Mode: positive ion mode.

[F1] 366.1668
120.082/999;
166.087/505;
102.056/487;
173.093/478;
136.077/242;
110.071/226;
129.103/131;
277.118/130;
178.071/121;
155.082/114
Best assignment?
[M+H]+ of C17H23N3O6; a weak lead is Ala-Phe-Glu, CC(N)C(=O)NC(Cc1ccccc1)C(=O)NC(CCC(=O)O)C(=O)O or something close to it. Confidence 0.51. It comes off at 2.5 min.
Assigned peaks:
  277.118 C14H17N2O4+ (loss of C3H7NO2)
  178.071 C6H12NO5+
  173.093 C7H13N2O3+
  166.087 C9H12NO2+
  155.082 C7H11N2O2+
  136.077 C8H10NO+
  129.103 C6H13N2O+
  120.082 C8H10N+
  110.071 C5H8N3+
  102.056 C4H8NO2+

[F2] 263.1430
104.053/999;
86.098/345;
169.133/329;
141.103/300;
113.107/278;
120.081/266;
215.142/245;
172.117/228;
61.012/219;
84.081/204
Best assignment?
Ion C11H23N2O3S+, likely [M+H]+ of C11H22N2O3S; structure open. Confidence 0.98. It comes off at 2.5 min.
Assigned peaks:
  172.117 C9H18NS+ (loss of C2H5NO3)
  169.133 C9H17N2O+ (loss of C2H6O2S)
  141.103 C7H13N2O+
  120.081 C8H10N+
  113.107 C6H13N2+
  104.053 C4H10NS+
  86.098 C5H12N+
  84.081 C5H10N+
  61.012 C2H5S+
Ranked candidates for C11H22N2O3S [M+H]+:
  methionylisoleucine, CCC(C)C(NC(=O)C(N)CCSC)C(=O)O (29%)
  other (71%)

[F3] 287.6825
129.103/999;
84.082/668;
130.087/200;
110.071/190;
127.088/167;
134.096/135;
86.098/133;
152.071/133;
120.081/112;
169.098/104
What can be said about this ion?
By mass alone: 86.098 C5H12N+, 84.082 C5H10N+. Often a marker: 84.082 (lysine or pipecolate immonium); isomers are possible. It comes off at 2.5 min.

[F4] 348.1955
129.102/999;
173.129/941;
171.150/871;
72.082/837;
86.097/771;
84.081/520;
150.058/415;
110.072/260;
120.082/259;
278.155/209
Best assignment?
Ion C15H30N3O4S+, likely [M+H]+ of C15H29N3O4S; structure open. This scan alone may not settle the call. Confidence 0.92. It comes off at 2.5 min.
Assigned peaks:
  278.155 C11H24N3O3S+ (loss of C4H6O)
  173.129 C8H17N2O2+
  171.150 C9H19N2O+
  150.058 C5H12NO2S+
  129.102 C6H13N2O+
  120.082 C8H10N+
  110.072 C5H8N3+
  86.097 C5H12N+
  84.081 C5H10N+
  72.082 C4H10N+
Ranked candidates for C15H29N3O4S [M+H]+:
  Val-Val-Met, CSCCC(NC(=O)C(NC(=O)C(N)C(C)C)C(C)C)C(=O)O (43%)
  other (57%)

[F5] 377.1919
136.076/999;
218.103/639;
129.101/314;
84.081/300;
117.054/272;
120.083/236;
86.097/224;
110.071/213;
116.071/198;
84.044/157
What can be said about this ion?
Ion C16H29N2O8+, likely [M+H]+ of C16H28N2O8; structure open. This scan alone may not settle the call. Confidence 0.89. It comes off at 2.5 min.
Assigned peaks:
  218.103 C9H16NO5+
  136.076 C8H10NO+
  129.101 C6H13N2O+
  120.083 C8H10N+
  117.054 C5H9O3+
  116.071 C5H10NO2+
  86.097 C5H12N+
  84.081 C5H10N+
  84.044 C4H6NO+

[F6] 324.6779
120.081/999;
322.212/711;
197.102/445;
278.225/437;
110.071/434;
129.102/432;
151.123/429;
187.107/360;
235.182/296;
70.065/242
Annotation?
By mass alone: 70.065 C4H8N+. Often a marker: 70.065 (proline immonium); isomers are possible. It comes off at 2.5 min.

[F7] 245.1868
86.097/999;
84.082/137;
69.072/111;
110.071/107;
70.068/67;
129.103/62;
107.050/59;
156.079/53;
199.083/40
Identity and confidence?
[M+H]+ of C12H24N2O3; a weak lead is Leucylleucine, CC(C)CC(N)C(=O)NC(CC(C)C)C(=O)O or something close to it. Confidence 0.66. It comes off at 2.4 min.
Assigned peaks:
  129.103 C6H13N2O+
  107.050 C7H7O+
  86.097 C5H12N+
  84.082 C5H10N+
  69.072 C5H9+
Ranked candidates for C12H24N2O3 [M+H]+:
  Leucylleucine, CC(C)CC(N)C(=O)NC(CC(C)C)C(=O)O (11%)
  Isoleucylisoleucine, CCC(C)C(N)C(=O)NC(C(=O)O)C(C)CC (6%)
  H-Leu-Ile-OH, CCC(C)C(NC(=O)C(N)CC(C)C)C(=O)O (6%)
  H-Ile-Leu-OH, CCC(C)C(N)C(=O)NC(CC(C)C)C(=O)O (3%)
  other (74%)

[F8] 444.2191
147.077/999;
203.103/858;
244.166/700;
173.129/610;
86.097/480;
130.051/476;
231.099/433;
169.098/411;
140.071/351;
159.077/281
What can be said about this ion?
By mass alone: 86.097 C5H12N+. Often a marker: 86.097 (leucine or isoleucine immonium); isomers are possible. Tentative formulas, best first: C16H34N3O11+ (93% of fragment height). It comes off at 2.4 min.

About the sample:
Species: Mus musculus
Acquired on: maXis
Preparation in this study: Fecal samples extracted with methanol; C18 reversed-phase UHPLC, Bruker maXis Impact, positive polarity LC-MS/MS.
This injection: extract: methanol; material: feces; method: C18 RP-UHPLC, positive mode, maXis Impact
Study: SEED Mouse Fecal
Tags: mouse, fecal, SEED
